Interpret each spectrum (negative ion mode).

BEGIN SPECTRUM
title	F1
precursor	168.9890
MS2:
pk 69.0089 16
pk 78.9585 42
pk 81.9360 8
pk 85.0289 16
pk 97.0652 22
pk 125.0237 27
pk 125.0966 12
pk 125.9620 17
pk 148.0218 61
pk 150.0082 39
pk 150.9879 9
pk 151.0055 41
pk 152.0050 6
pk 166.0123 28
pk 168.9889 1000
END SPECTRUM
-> Fragments with one fitting formula: 85.0289 C4H5O2-. No confident formula. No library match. Energy setting: 20.

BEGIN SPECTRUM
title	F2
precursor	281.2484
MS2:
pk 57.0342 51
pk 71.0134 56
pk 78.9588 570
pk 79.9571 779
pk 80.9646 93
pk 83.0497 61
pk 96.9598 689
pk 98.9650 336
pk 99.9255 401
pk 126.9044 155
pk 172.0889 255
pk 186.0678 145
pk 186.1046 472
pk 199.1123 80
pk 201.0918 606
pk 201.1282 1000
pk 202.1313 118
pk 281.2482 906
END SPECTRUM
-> Best ion formula, uncertain: C18H33O2-. Much of the strong signal is not assigned to this ion. Energy setting: 50.

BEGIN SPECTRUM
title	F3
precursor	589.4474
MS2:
pk 78.9596 81
pk 97.0663 88 <C6H9O->
pk 111.0820 80 <C7H11O->
pk 113.0977 65 <C7H13O->
pk 125.0978 253 <C8H13O->
pk 127.0770 104 <C7H11O2->
pk 127.1134 106 <C8H15O->
pk 139.1132 64 <C9H15O->
pk 157.0875 63 <C8H13O3->
pk 165.1291 93 <C11H17O->
pk 171.1031 241 <C9H15O3->
pk 183.1033 81 <C10H15O3->
pk 185.1191 68
pk 197.1189 1000 <C11H17O3->
pk 198.1219 62
pk 201.1139 163 <C10H17O4->
pk 247.2072 161 <C17H27O->
pk 275.2020 59 <C18H27O2->
pk 277.2181 176
pk 279.2334 711 <C18H31O2->
pk 280.2371 87
pk 291.1970 486 <C18H27O3->
pk 292.2013 58
pk 293.2127 379 <C18H29O3->
pk 295.2285 136 <C18H31O3->
pk 309.2076 54 <C18H29O4->
pk 310.2160 103
pk 311.2233 78 <C18H31O4->
pk 387.3288 56
pk 399.3288 55
pk 401.3432 55 <C27H45O2- loss of C9H16O4>
pk 509.4377 59
pk 527.4843 149
pk 553.4276 81 <C36H57O4- loss of 2 H2O>
pk 571.4371 71 <C36H59O5- loss of H2O>
pk 571.4758 84
END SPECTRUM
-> Likely formula C36H62O6 ([M-H]-, ion C36H61O6-). Energy setting: 50.

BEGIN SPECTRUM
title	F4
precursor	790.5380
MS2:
pk 283.2640 39 <C18H35O2->
pk 327.2325 181 <C22H31O2->
pk 790.5365 1000 <C45H77NO8P- precursor>
END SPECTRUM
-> Likely the lipid PE 40:6 (C45H78NO8P, [M-H]-). Energy setting: 10.

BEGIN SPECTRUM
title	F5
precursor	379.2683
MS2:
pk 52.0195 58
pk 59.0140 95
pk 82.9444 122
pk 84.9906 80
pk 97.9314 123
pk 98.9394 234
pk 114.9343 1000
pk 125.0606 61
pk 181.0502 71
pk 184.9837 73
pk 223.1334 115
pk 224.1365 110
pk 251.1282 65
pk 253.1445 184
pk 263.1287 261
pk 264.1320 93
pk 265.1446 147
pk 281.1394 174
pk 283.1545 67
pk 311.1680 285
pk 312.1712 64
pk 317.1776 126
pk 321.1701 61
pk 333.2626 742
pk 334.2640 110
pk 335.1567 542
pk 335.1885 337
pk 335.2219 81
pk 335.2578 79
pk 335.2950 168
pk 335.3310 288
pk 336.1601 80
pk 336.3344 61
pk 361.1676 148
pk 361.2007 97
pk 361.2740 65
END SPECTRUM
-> Precursor loses CH2O2 to 333.2626. Fragments with one fitting formula: 125.0606 C7H9O2-, 59.0140 C2H3O2-, 52.0195 C3H2N-. No confident formula. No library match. Energy setting: 25.

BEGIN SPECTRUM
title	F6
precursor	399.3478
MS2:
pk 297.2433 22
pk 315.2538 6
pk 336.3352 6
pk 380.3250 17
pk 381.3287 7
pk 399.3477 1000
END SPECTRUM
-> Composition C24H47O4-; not identified further. Energy setting: 30.

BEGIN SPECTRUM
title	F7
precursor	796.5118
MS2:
pk 69.0344 285 <C4H5O->
pk 78.9588 638 <O3P->
pk 113.0969 166 <C7H13O->
pk 123.0812 171 <C8H11O->
pk 140.0115 279 <C2H7NO4P->
pk 151.1124 160 <C10H15O->
pk 152.9955 387 <C3H6O5P->
pk 155.0709 209 <C8H11O3->
pk 165.1282 226 <C11H17O->
pk 167.0711 181 <C9H11O3->
pk 167.1075 326 <C10H15O2->
pk 168.0428 612 <C4H11NO4P->
pk 181.0867 341 <C10H13O3->
pk 195.1024 317 <C11H15O3->
pk 196.0377 297 <C5H11NO5P->
pk 255.2328 748 <C16H31O2->
pk 271.2065 220 <C19H27O->
pk 279.2327 214 <C18H31O2->
pk 281.2484 1000 <C18H33O2->
pk 282.2518 305
pk 283.2644 574 <C18H35O2->
pk 284.2676 308
pk 293.2119 174 <C18H29O3->
pk 295.2277 276 <C18H31O3->
pk 299.2584 210 <C18H35O3->
pk 303.2328 554 <C20H31O2->
pk 304.2361 428
pk 305.2497 241
pk 319.2276 396 <C20H31O3->
pk 320.2312 168
pk 335.2226 438 <C20H31O4->
pk 351.2172 334 <C20H31O5->
pk 403.2615 266 <C21H40O5P->
pk 421.2723 154 <C21H42O6P->
pk 462.2989 478 <C23H45NO6P->
pk 464.3142 763 <C23H47NO6P->
END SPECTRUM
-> A weak lead: PE 38:5;O2, C43H76NO10P, [M-H]-. Energy setting: 30.

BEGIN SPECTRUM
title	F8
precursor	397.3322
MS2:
pk 379.3215 47 <C24H43O3- loss of H2O>
pk 380.3252 8
pk 397.3320 1000 <C24H45O4- precursor>
END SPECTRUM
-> Likely formula C24H46O4 ([M-H]-, ion C24H45O4-). This scan alone may not settle the call. Energy setting: 20.
Candidates for C24H46O4 [M-H]-, with the chance of each: Tetracosanedioic acid, O=C(O)CCCCCCCCCCCCCCCCCCCCCCC(=O)O (14%); 10,13-dimethyldocosanedioic acid, CC(CCCCCCCCC(=O)O)CCC(C)CCCCCCCCC(=O)O (5%); not listed (81%)

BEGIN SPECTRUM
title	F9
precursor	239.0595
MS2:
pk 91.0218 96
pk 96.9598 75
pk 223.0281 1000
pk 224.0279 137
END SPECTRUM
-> Candidate ion formulas, none certain: C8H15O6S-, score 0.86. The first would be C8H16O6S as [M-H]-. If C8H15O6S-: fragments: 223.0281 C7H11O6S-, 96.9598 HO4S-, 91.0218 C3H7OS-. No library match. Energy setting: 30.

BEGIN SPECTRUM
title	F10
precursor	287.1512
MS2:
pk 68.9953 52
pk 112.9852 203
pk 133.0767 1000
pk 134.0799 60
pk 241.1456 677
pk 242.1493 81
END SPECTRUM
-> Precursor loses CH2O2 to 241.1456. Candidate ion formulas, none certain: C15H19N4O2-, score 0.79. If C15H19N4O2-: assigned ions: 241.1456 C14H17N4-, 133.0767 C8H9N2-. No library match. Energy setting: 20.

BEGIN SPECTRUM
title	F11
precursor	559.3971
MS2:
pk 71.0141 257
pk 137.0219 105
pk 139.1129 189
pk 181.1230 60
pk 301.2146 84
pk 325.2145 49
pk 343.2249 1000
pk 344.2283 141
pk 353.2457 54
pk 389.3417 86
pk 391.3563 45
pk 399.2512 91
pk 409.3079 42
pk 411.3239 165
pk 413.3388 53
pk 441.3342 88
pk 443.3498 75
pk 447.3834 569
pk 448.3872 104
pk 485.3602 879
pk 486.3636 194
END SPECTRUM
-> Fragments with one fitting formula: 139.1129 C9H15O-, 71.0141 C3H3O2-. No confident formula. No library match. Energy setting: 50.

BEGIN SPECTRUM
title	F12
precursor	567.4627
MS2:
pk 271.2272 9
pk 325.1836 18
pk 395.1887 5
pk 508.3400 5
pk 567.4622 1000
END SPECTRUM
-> Best ion formula, uncertain: C34H63O6-. Energy setting: 10.

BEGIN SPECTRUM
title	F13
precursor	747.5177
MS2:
pk 112.9851 10
pk 255.2325 31 <C16H31O2->
pk 281.2480 42 <C18H33O2->
pk 282.2500 14
pk 299.2579 7 <C18H35O3->
pk 303.2323 9 <C20H31O2->
pk 687.5453 53
pk 747.5151 1000 <C40H76O10P- precursor>
END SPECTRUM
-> Composition C40H76O10P-; not identified further. Class: Glycerophospholipids. Energy setting: 10.

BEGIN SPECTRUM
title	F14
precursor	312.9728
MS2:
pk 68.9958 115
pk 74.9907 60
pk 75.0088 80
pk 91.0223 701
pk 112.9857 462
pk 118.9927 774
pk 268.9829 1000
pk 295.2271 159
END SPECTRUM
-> Precursor loses CO2 to 268.9829. Fragments with one fitting formula: 75.0088 C2H3O3-. No confident formula. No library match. Energy setting: 25.

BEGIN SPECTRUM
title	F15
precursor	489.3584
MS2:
pk 57.0347 215 <C3H5O->
pk 59.0140 83 <C2H3O2->
pk 71.0504 81 <C4H7O->
pk 73.0296 57 <C3H5O2->
pk 78.9593 1000
pk 83.0502 54 <C5H7O->
pk 97.0660 206 <C6H9O->
pk 101.0246 178 <C4H5O3->
pk 113.0973 139 <C7H13O->
pk 125.0972 88 <C8H13O->
pk 143.0714 344 <C7H11O3->
pk 152.9957 185
pk 167.1440 43 <C11H19O->
pk 168.0429 94
pk 177.1648 93 <C13H21->
pk 193.1595 56 <C13H21O->
pk 195.1755 441 <C13H23O->
pk 196.1786 43
pk 197.1909 58 <C13H25O->
pk 205.1596 86 <C14H21O->
pk 223.1704 157 <C14H23O2->
pk 241.1809 331 <C14H25O3->
pk 247.1703 45 <C16H23O2->
pk 249.1861 324 <C16H25O2->
pk 267.1156 67
pk 267.1967 181 <C16H27O3->
pk 283.1104 448
pk 427.3573 44 <C29H47O2- loss of CH2O3>
pk 445.3678 57 <C29H49O3- loss of CO2>
END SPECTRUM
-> Best ion formula, uncertain: C30H49O5-. Energy setting: 50.

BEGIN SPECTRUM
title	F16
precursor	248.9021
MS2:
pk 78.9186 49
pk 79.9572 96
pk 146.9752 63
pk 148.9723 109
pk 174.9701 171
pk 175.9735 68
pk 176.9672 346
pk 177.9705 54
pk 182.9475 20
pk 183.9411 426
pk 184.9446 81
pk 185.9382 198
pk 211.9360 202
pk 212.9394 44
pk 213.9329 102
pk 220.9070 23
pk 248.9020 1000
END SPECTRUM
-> Reads as inorganic or metal-containing ion. Energy setting: 50.

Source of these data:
Study organism: Homo sapiens
Data set: Recurrent unidentified spectra of human plasma (consensus spectra)
